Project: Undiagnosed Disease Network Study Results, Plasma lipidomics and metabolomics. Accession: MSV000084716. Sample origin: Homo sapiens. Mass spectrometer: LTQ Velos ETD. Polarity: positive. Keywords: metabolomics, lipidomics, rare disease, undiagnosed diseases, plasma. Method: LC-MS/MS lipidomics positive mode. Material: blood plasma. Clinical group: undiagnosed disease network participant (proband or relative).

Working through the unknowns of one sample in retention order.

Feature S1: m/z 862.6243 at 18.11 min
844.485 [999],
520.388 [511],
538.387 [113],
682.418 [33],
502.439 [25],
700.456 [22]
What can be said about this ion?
Composition C46H88NO13+; not identified further. This scan alone may not settle the call. Some main peaks are unassigned, so the spectrum may be mixed.

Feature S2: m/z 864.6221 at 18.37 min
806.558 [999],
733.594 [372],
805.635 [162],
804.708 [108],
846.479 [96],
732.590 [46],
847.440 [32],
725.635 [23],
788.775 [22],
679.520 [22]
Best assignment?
Tentative composition C46H88NO13+. What was isolated is the M+2 isotope of that ion.

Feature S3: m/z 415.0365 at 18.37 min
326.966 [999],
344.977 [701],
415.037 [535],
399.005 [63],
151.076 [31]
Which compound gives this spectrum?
Reads as inorganic or metal-containing ion.

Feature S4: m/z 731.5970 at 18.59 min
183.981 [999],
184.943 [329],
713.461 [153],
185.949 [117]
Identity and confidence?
Tentative composition C41H82N2O6P+. What was isolated is the M+2 isotope of that ion.

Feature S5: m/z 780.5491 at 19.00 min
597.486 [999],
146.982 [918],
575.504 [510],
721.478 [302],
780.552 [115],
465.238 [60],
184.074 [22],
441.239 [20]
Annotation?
Likely formula C42H80NO8P ([M+Na]+, ion C42H80NNaO8P+). Class: Glycerophospholipids.
Fragment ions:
- 146.982 C2H5NaO4P+
- 465.238 C23H39NaO6P+
- 721.478 C39H71NaO8P+ (loss of C3H9N)
- 780.552 precursor

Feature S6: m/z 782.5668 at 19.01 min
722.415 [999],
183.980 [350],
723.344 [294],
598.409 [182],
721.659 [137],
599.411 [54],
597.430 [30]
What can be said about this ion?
Tentative composition C44H81NO8P+. Some main peaks are unassigned, so the spectrum may be mixed.

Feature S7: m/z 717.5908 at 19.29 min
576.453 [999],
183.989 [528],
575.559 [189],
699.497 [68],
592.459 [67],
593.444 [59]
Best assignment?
Probably SM 35:1;O2, C40H81N2O6P, as [M+H]+.

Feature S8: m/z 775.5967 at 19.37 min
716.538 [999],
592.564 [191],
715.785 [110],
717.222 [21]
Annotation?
Probably PC 34:2, C42H80NO8P, as [M+NH4]+. This scan alone may not settle the call.

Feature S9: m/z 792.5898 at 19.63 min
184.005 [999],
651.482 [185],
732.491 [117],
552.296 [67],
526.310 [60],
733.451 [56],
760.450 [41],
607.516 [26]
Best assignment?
Tentative composition C46H83NO7P+.

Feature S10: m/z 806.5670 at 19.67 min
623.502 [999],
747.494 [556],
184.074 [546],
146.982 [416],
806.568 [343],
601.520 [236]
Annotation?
Probably PC 36:3, C44H82NO8P, as [M+Na]+.
Fragment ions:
- 146.982 C2H5NaO4P+
- 747.494 C41H73NaO8P+ (loss of C3H9N)
- 806.568 precursor

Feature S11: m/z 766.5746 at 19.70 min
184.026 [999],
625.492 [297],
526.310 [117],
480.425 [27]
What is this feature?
Tentative composition C44H81NO7P+. This scan alone may not settle the call. Some main peaks are unassigned, so the spectrum may be mixed.

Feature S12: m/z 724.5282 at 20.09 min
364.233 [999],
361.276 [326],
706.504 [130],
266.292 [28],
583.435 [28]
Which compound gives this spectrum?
Tentative composition C41H75NO7P+.

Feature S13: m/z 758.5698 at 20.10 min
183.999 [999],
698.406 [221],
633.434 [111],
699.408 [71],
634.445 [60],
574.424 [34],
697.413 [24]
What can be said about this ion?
Tentative composition C42H81NO8P+.

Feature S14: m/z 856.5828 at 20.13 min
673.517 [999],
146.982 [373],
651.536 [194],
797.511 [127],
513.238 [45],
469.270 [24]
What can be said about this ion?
A weak lead: PC 40:6, C48H84NO8P, [M+Na]+.
Fragment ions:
- 146.982 C2H5NaO4P+
- 513.238 C27H39NaO6P+
- 797.511 C45H75NaO8P+ (loss of C3H9N)

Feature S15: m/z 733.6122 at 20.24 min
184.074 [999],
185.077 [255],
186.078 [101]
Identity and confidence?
Tentative composition C41H84N2O6P+. What was isolated is the M+2 isotope of that ion.

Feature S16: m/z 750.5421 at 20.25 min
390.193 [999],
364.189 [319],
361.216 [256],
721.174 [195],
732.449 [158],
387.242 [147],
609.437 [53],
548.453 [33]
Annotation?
Tentative composition C43H77NO7P+. This scan alone may not settle the call.
